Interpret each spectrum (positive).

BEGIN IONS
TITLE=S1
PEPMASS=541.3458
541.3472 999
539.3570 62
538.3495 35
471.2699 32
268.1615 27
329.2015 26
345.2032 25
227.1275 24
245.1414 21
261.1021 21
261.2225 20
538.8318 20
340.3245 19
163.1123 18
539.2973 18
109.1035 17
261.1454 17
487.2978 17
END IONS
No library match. Formula: undetermined. By mass alone: 163.1123 C11H15O+. Retention time: 6.1 min.

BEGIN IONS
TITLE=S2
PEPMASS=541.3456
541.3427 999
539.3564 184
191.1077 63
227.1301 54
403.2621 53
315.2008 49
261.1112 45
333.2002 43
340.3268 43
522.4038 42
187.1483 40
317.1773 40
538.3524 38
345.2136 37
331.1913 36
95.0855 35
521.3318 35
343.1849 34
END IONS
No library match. Formula: undetermined. By mass alone: 95.0855 C7H11+. Retention time: 6.1 min.

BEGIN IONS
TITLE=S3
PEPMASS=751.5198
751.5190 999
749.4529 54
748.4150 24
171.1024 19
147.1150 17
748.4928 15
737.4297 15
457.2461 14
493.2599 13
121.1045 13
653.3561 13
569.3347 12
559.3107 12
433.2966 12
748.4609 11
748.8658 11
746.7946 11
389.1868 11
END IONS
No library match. Formula: undetermined. By mass alone: 171.1024 C9H15O3+. Retention time: 6.2 min.

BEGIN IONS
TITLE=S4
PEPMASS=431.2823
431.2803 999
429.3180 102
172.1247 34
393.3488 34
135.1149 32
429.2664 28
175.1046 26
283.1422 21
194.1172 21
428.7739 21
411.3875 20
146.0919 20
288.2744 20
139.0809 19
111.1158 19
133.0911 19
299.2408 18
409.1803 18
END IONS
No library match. Formula: undetermined. Precursor loses C5H8O4 to 299.2408. By mass alone: 146.0919 C5H12N3O2+, 111.1158 C8H15+. Retention time: 6.2 min.

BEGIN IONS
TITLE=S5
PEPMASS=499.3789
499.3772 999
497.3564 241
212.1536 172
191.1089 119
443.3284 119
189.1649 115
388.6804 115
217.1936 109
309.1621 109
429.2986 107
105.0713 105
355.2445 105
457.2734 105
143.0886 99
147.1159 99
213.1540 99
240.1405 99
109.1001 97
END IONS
Tentative composition C32H51O4+. Retention time: 6.7 min.

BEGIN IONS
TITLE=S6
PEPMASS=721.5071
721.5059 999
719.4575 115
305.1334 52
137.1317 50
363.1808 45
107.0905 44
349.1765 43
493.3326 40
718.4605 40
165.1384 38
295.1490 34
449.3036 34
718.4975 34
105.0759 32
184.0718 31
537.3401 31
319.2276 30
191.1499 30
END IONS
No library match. Formula: undetermined. By mass alone: 165.1384 C10H17N2+, 137.1317 C10H17+. Retention time: 6.8 min.

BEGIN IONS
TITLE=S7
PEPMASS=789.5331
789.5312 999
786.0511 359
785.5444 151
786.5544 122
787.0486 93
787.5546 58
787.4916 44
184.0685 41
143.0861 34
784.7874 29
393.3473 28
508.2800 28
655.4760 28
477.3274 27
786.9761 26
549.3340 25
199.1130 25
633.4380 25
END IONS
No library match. Formula: undetermined. By mass alone: 143.0861 C11H11+. Retention time: 7.1 min.

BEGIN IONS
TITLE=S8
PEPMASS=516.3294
516.3259 999 precursor
456.3044 345
248.1261 330 C12H19NNaO3+
202.1224 214 C13H16NO+
249.1319 186 C11H21O6+
266.1418 150
404.2010 145
344.1877 132
457.3147 125 C26H44NNaO4+•
175.1105 122 C12H15O+
157.0991 109
174.1303 104
220.1306 102 C11H19NNaO2+
230.1094 98 C18H14+•
514.3528 91
513.3521 82
439.3098 78 C28H41NO3+•
135.1227 76
END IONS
Tentative composition C28H47NNaO6+. Estimated probability 0.60. Retention time: 7.2 min.

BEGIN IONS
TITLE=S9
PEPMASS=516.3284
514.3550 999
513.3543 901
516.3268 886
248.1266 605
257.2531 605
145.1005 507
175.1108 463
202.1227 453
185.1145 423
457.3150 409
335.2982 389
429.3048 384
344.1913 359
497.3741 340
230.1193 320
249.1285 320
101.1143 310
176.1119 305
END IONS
Tentative composition C28H47NNaO6+. This scan alone may not settle the call. Retention time: 7.2 min.

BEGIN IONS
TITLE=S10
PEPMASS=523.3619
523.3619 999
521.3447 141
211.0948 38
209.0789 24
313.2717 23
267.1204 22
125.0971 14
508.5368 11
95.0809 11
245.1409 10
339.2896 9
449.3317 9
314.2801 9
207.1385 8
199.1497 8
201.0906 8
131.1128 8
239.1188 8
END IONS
Tentative composition C28H52NaO7+. This scan alone may not settle the call. Retention time: 7.3 min.

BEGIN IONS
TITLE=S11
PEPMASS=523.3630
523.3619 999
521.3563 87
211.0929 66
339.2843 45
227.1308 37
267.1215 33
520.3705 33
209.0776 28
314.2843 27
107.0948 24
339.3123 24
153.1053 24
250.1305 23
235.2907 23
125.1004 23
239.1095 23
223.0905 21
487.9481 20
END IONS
Tentative composition C28H52NaO7+. This scan alone may not settle the call. Retention time: 7.3 min.

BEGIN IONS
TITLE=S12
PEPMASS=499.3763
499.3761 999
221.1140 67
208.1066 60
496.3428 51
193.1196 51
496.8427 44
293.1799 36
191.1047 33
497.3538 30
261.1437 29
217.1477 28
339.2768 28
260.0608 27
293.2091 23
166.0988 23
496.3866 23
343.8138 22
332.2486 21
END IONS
Tentative composition C30H52NaO4+. This scan alone may not settle the call. Retention time: 7.4 min.

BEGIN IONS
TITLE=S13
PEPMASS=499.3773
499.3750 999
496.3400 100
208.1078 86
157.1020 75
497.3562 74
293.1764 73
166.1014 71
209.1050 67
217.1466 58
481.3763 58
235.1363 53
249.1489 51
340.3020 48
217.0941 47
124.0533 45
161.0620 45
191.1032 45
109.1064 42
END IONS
Tentative composition C30H52NaO4+. This scan alone may not settle the call. Retention time: 7.4 min.

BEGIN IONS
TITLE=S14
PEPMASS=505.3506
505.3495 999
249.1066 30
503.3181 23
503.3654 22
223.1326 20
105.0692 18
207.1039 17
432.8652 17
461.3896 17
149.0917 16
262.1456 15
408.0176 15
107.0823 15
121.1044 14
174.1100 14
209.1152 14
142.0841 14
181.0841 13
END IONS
Tentative composition C30H49O6+. This scan alone may not settle the call. Retention time: 7.6 min.

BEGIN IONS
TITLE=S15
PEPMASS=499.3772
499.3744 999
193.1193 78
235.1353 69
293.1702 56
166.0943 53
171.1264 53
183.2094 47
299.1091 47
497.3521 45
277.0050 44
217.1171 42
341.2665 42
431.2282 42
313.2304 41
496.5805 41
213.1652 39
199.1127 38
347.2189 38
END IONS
Tentative composition C30H52NaO4+. This scan alone may not settle the call. Retention time: 7.6 min.

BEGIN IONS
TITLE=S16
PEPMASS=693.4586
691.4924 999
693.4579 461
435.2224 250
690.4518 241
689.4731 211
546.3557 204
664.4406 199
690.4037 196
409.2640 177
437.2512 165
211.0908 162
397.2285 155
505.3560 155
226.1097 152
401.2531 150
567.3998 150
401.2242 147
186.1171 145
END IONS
Tentative composition C37H66NaO10+. This scan alone may not settle the call. Retention time: 7.7 min.

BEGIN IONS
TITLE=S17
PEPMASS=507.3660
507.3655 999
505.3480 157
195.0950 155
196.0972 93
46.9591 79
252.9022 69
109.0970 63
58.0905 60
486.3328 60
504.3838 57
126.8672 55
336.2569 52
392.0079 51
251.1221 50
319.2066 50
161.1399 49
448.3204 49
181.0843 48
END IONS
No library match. Formula: undetermined. By mass alone: 161.1399 C6H17N4O+. Retention time: 7.7 min.

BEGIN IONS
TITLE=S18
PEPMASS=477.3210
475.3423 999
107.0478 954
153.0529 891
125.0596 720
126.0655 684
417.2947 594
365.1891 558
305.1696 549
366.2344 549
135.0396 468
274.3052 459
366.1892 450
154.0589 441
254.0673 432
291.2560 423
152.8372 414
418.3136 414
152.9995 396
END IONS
Tentative composition C28H45O6+. This scan alone may not settle the call. Retention time: 7.7 min.

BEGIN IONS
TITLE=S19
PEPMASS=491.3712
235.1313 999 C14H19O3+
491.3724 561 precursor
236.1325 175
489.3515 112
144.0941 75
132.0981 59
218.1471 52
217.1212 51 C14H17O2+
169.1685 48
72.0054 45
235.0772 44
237.1324 43
178.1290 41
133.1035 39
192.7921 39
235.0040 39
488.3060 39
143.9605 39
END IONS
The ion is C30H51O5+. This scan alone may not settle the call. Estimated probability 0.96. Retention time: 7.8 min.

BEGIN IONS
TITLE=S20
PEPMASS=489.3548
233.1147 999 C12H18NaO3+
489.3520 269 precursor
234.1167 197
235.1320 196 C14H19O3+
236.1308 61
133.0985 32
219.9979 31
161.1017 29
486.3216 29
105.0708 29
107.0987 29
213.9120 29
166.8050 28
200.1888 28
473.3610 27
198.8968 26
91.0525 26
115.0546 26
END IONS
C28H50NaO5+; most likely C28H50O5 as [M+Na]+. No structure assigned. Estimated probability 0.82. Retention time: 7.8 min.

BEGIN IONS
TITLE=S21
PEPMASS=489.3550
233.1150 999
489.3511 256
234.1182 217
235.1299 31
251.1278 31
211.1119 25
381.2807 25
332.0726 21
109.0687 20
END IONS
Tentative composition C30H49O5+. This scan alone may not settle the call. Retention time: 7.8 min.

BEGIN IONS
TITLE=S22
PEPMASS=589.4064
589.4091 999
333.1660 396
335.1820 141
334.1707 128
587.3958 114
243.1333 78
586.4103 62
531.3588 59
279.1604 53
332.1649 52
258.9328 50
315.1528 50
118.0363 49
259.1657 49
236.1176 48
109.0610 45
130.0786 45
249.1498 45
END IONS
Tentative composition C35H57O7+. This scan alone may not settle the call. Retention time: 7.9 min.

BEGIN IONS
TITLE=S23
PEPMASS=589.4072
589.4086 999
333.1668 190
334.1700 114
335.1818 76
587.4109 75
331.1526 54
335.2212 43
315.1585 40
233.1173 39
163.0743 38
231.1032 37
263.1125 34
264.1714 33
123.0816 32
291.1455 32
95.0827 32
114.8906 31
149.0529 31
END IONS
Tentative composition C35H57O7+. This scan alone may not settle the call. Retention time: 7.9 min.

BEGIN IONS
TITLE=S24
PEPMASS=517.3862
261.1473 999
517.3851 716 precursor
233.1150 494 C12H18NaO3+
262.1497 240
234.1179 125
515.3662 104
121.1065 69
263.1628 67
235.1273 54
163.1184 43
259.1398 42
129.0692 38
211.1209 37
515.4084 35
95.0478 34
109.0606 34
216.9768 33
130.0765 32
END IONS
C30H54NaO5+; most likely C30H54O5 as [M+Na]+. No structure assigned. This scan alone may not settle the call. Estimated probability 0.92. Retention time: 7.9 min.

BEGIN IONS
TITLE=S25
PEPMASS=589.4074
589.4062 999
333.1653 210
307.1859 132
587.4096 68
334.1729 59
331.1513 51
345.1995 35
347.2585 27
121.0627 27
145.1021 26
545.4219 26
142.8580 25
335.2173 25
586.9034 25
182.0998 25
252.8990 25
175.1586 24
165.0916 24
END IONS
Tentative composition C35H57O7+. This scan alone may not settle the call. Retention time: 7.9 min.

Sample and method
Study organism: Homo sapiens
Acquired on: maXis
Study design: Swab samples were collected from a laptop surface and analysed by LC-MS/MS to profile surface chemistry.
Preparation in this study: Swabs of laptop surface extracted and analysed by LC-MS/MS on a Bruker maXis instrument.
Setting: laptop surface
Material: laptop surface swab
Title: laptop v3
Keywords: Laptop
